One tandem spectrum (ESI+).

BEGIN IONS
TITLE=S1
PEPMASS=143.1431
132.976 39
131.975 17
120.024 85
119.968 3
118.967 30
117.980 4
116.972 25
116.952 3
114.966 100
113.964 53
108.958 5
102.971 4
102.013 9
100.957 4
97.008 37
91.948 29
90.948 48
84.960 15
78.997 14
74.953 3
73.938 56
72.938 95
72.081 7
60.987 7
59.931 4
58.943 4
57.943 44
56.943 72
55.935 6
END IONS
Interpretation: Ion formula probably C9H19O+. This spectrum alone may not be enough to confirm it. Some main peaks are unassigned, so the spectrum may be mixed. Retention 13 s.

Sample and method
Instrument: Q Exactive Plus
Study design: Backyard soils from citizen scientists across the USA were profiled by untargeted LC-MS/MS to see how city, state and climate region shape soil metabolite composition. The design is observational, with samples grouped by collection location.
State: MO
Setting: city: Blue Springs
Extract: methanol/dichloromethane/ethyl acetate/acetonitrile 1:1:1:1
Material: backyard soil
Method: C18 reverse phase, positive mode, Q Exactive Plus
Title: Universtiy of Oklahoma USA soils 2019
